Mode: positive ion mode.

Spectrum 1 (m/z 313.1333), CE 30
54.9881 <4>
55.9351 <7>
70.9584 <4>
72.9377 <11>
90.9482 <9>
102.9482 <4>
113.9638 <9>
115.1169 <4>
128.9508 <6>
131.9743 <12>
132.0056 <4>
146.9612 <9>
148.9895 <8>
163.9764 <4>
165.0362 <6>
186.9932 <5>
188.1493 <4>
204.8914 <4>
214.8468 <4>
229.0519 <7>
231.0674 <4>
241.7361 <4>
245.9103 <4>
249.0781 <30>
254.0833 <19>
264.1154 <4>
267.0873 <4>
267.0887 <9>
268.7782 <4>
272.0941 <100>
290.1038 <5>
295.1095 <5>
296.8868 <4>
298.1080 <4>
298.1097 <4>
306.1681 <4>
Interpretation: Likely iron adduct ion: FeC15H26N2Na+.

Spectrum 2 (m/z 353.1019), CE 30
52.8963 <6>
65.0649 <6>
89.9682 <7>
124.9139 <6>
135.0443 <100> <C8H7O2+>
137.0575 <6>
160.0518 <20> <C10H8O2+•>
161.0598 <9> <C10H9O2+>
163.0391 <16> <C9H7O3+>
163.8656 <6>
168.0180 <6>
175.0390 <27> <C10H7O3+>
185.0592 <7>
188.1562 <6>
194.8116 <7>
203.0703 <42> <C12H11O3+>
219.0805 <21> <C16H11O+>
247.0755 <18> <C17H11O2+>
259.0758 <9> <C18H11O2+>
275.0700 <17>
277.0862 <21> <C18H13O3+>
291.9447 <7>
305.0805 <28>
317.0800 <22>
335.0913 <61>
353.1019 <47> <C20H17O6+ precursor>
Interpretation: [M+H]+ of C20H16O6; a weak lead is Savinin, O=C1OCC(Cc2ccc3c(c2)OCO3)C1=Cc1ccc2c(c1)OCO2 or something close to it.
Chance of each structure: Savinin, O=C1OCC(Cc2ccc3c(c2)OCO3)C1=Cc1ccc2c(c1)OCO2 as [M+H]+, p=45%; O=C1OCC(Cc2ccc3c(c2)OCO3)C1=Cc1cccc2c1OCO2 as [M+H]+, p=10%; Parabenzlactone, O=C1OCC(C(O)c2ccc3c(c2)OCO3)C1Cc1ccc2c(c1)OCO2 as [M+H-H2O]+, p=4%; Meridinol, O=C1OCC(Cc2ccc3c(c2)OCO3)C1(O)Cc1ccc2c(c1)OCO2 as [M+H-H2O]+, p=3%; not listed, p=38%

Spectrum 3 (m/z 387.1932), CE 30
57.0706 <8> <C4H9+>
71.0498 <8> <C4H7O+>
83.0497 <15> <C5H7O+>
101.0601 <6> <C5H9O2+>
175.0154 <62>
227.0465 <5> <C12H7N2O3+>
231.0779 <8> <C12H11N2O3+>
275.0677 <15> <C13H11N2O5+>
331.1301 <100> <C17H19N2O5+>
387.1928 <43> <C21H27N2O5+ precursor>
Interpretation: Tentative composition C21H27N2O5+.

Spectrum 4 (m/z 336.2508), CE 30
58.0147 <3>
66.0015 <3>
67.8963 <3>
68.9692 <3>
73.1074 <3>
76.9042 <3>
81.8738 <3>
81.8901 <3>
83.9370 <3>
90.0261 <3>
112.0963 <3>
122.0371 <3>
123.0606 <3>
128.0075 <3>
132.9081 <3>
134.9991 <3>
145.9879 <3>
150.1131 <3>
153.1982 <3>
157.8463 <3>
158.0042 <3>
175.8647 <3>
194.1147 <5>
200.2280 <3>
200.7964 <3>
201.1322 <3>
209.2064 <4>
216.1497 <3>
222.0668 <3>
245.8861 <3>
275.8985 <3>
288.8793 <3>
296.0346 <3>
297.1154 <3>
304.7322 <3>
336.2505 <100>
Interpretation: Composition C18H35NNaO3+; not identified further. This ion alone may not settle the call.

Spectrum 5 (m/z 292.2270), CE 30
55.0549 <11> <C4H7+>
57.0706 <43> <C4H9+>
67.0548 <11> <C5H7+>
79.0548 <10> <C6H7+>
81.0704 <15> <C6H9+>
93.0703 <15> <C7H9+>
95.0496 <26> <C6H7O+>
95.0859 <9> <C7H11+>
105.0701 <9> <C8H9+>
107.0494 <14> <C7H7O+>
107.0858 <15> <C8H11+>
109.0651 <11> <C7H9O+>
109.1015 <8> <C8H13+>
121.1012 <10> <C9H13+>
126.0914 <14> <C7H12NO+>
127.1118 <22> <C8H15O+>
131.0855 <12> <C10H11+>
133.0647 <9> <C9H9O+>
133.1009 <9> <C10H13+>
139.0751 <8> <C8H11O2+>
145.1009 <9> <C11H13+>
149.0961 <56> <C10H13O+>
151.1116 <10> <C10H15O+>
156.1017 <8> <C8H14NO2+>
163.1116 <8> <C11H15O+>
166.1225 <13> <C10H16NO+>
177.1272 <19> <C12H17O+>
179.1429 <56> <C12H19O+>
191.1055 <10>
191.1068 <8> <C12H15O2+>
209.2010 <8>
209.2029 <10>
247.2054 <26>
275.2003 <100>
286.8832 <9>
292.2265 <94> <C18H30NO2+ precursor>
Interpretation: Tentative composition C18H30NO2+.

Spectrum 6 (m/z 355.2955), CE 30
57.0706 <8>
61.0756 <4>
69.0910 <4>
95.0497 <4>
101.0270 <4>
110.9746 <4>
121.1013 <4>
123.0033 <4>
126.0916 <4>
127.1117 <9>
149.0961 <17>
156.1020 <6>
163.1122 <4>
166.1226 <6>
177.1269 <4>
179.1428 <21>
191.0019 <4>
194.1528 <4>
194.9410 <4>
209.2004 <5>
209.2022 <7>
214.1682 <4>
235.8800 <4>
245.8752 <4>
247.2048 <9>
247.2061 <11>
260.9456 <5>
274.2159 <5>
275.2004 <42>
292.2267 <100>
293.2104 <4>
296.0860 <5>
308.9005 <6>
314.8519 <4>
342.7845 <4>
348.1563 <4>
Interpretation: Tentative composition C20H39N2O3+.

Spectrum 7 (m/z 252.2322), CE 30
55.0549 <36> <C4H7+>
57.0706 <20> <C4H9+>
67.0548 <44> <C5H7+>
69.0705 <69> <C5H9+>
71.0861 <14> <C5H11+>
79.0548 <14> <C6H7+>
81.0705 <87> <C6H9+>
83.0860 <38> <C6H11+>
91.0547 <12> <C7H7+>
93.0703 <20> <C7H9+>
95.0860 <100> <C7H11+>
97.0652 <15> <C6H9O+>
97.1016 <32> <C7H13+>
100.0760 <18> <C5H10NO+>
107.0858 <18> <C8H11+>
109.1014 <42> <C8H13+>
111.0807 <12> <C7H11O+>
114.0915 <13> <C6H12NO+>
119.0856 <29> <C9H11+>
121.1013 <37> <C9H13+>
123.1169 <35> <C9H15+>
128.1070 <13> <C7H14NO+>
133.1012 <34> <C10H13+>
135.1168 <32> <C10H15+>
137.0961 <11> <C9H13O+>
137.1324 <38> <C10H17+>
144.9611 <18>
147.1167 <20>
151.1480 <21> <C11H19+>
161.1323 <17>
193.1948 <11> <C14H25+>
196.0603 <12>
217.1950 <90> <C16H25+>
224.0917 <13>
235.2054 <64> <C16H27O+>
252.2320 <76> <C16H30NO+ precursor>
Interpretation: A weak lead: FA 16:2 amide, C16H29NO, [M+H]+.

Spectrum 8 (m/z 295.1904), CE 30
55.0185 <7> <C3H3O+>
57.0706 <31> <C4H9+>
73.0290 <12> <C3H5O2+>
83.0860 <15> <C6H11+>
85.0289 <72> <C4H5O2+>
101.0237 <34> <C4H5O3+>
116.8518 <7>
119.0858 <7> <C9H11+>
121.1012 <11> <C9H13+>
133.0648 <9> <C9H9O+>
133.1012 <13> <C10H13+>
137.0597 <13> <C8H9O2+>
137.0959 <9> <C9H13O+>
139.1116 <28> <C9H15O+>
147.1163 <7> <C11H15+>
161.0960 <15> <C11H13O+>
165.0545 <13> <C9H9O3+>
175.1116 <30> <C12H15O+>
179.1063 <12> <C11H15O2+>
193.1222 <30> <C12H17O2+>
195.1741 <7> <C13H23O+>
203.1065 <17>
209.2004 <8>
209.2023 <7>
209.2048 <11>
209.2065 <10>
221.1170 <100> <C13H17O3+>
222.1782 <7>
239.1275 <28>
249.0779 <13>
249.0792 <8>
249.1842 <7>
254.0836 <8>
272.0941 <25>
277.1793 <8>
295.1901 <51> <C17H27O4+ precursor>
Interpretation: Ion C17H27O4+, likely [M+H]+ of C17H26O4; structure open.

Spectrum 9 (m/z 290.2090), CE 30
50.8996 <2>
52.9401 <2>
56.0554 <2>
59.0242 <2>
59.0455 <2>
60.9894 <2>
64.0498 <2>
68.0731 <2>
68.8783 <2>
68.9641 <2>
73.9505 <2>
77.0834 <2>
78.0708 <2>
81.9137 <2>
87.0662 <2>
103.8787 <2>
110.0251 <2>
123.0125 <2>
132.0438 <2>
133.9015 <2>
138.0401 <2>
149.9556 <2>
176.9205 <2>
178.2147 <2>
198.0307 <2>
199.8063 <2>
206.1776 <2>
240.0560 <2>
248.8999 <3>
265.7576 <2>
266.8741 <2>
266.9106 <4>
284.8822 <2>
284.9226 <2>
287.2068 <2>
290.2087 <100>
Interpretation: Composition C16H29NNaO2+; not identified further. This ion alone may not settle the call.

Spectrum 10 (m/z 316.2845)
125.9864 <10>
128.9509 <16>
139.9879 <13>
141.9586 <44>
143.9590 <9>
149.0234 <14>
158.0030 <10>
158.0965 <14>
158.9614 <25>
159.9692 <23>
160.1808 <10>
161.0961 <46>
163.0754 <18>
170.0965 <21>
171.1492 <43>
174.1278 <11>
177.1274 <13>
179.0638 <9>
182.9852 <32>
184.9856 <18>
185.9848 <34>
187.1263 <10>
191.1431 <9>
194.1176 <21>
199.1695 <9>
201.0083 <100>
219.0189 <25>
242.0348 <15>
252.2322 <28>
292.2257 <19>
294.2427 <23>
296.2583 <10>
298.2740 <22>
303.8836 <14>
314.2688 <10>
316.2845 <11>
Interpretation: Tentative composition C18H38NO3+. Some main peaks are unassigned, so the spectrum may be mixed.

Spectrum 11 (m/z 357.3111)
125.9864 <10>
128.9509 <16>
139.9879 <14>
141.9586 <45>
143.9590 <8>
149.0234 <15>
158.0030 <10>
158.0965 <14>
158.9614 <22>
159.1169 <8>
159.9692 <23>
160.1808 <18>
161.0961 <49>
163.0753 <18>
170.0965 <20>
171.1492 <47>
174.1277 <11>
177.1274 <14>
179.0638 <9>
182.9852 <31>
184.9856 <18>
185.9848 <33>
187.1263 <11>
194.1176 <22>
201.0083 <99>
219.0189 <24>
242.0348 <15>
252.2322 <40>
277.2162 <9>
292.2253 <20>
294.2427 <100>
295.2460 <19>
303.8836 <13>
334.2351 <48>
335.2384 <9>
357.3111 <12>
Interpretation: Small ions: 149.0234 C8H5O3+. Possible markers: 149.0234 (phthalate). No confident formula. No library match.

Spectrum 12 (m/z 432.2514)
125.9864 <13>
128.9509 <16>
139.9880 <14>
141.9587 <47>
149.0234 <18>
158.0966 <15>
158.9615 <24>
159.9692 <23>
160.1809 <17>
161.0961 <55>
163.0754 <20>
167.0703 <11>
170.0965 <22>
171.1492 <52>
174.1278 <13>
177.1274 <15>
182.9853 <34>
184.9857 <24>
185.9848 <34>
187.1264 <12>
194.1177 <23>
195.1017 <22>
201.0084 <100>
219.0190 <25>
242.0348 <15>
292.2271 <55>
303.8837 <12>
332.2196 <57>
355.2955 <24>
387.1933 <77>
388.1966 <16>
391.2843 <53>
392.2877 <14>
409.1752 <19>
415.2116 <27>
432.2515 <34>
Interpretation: Small ions: 174.1278 C12H16N+, 171.1492 C9H19N2O+, 170.0965 C12H12N+, 161.0961 C11H13O+, 160.1809 C8H22N3+, 158.0966 C11H12N+, 149.0234 C8H5O3+. Possible markers: 149.0234 (phthalate). No confident formula. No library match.

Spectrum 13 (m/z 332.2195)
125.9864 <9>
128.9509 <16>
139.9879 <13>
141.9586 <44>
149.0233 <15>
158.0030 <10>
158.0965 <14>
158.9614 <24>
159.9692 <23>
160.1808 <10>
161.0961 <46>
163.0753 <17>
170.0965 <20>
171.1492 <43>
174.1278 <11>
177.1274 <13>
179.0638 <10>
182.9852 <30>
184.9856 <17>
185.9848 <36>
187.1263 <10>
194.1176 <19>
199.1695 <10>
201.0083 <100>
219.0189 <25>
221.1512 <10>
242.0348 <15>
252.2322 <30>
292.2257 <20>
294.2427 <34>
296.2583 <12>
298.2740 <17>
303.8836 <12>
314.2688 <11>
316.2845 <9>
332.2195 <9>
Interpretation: Composition C18H31NNaO3+; not identified further. This ion alone may not settle the call. Some main peaks are unassigned, so the spectrum may be mixed.

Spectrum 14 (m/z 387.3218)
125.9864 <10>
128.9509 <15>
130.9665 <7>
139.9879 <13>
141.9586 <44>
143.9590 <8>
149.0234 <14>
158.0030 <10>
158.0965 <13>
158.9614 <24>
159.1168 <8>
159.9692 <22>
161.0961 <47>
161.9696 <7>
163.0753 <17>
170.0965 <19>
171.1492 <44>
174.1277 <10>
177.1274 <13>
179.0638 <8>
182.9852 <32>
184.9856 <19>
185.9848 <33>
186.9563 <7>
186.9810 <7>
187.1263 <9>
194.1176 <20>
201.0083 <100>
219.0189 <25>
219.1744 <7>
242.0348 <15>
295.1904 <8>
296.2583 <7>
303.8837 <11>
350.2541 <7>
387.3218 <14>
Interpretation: Composition C21H43N2O4+; not identified further. This scan alone may not settle the call. Some main peaks are unassigned, so the spectrum may be mixed.

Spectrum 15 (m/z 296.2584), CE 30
55.0549 <15> <C4H7+>
57.0705 <42> <C4H9+>
67.0548 <34> <C5H7+>
69.0705 <37> <C5H9+>
71.0861 <32> <C5H11+>
79.0547 <18> <C6H7+>
81.0704 <51> <C6H9+>
83.0861 <20> <C6H11+>
85.0290 <22> <C4H5O2+>
92.9468 <13>
93.0703 <29> <C7H9+>
95.0859 <48> <C7H11+>
97.1014 <14> <C7H13+>
107.0858 <24> <C8H11+>
109.1014 <32> <C8H13+>
121.1012 <30> <C9H13+>
123.1168 <22> <C9H15+>
123.8303 <14>
127.1117 <21> <C8H15O+>
128.9708 <13>
135.1168 <24> <C10H15+>
139.1116 <19> <C9H15O+>
141.1273 <25> <C9H17O+>
153.1272 <29> <C10H17O+>
154.8049 <13>
183.8583 <14>
209.2034 <14>
222.1204 <16>
222.1309 <14>
226.8932 <16>
227.0431 <14>
233.2269 <16> <C17H29+>
243.2103 <21>
261.2211 <34> <C18H29O+>
279.2316 <100>
296.2579 <66> <C18H34NO2+ precursor>
Interpretation: Composition C18H34NO2+; not identified further.

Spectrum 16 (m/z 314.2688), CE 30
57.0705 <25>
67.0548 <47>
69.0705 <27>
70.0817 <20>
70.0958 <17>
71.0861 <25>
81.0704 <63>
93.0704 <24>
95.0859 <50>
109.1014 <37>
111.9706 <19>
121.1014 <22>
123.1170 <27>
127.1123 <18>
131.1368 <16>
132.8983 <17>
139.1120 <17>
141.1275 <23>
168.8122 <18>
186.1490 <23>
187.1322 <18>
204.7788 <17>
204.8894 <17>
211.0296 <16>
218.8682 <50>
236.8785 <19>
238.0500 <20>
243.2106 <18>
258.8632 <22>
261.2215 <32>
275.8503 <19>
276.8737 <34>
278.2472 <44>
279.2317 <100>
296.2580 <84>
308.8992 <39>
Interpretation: Composition C18H36NO3+; not identified further.
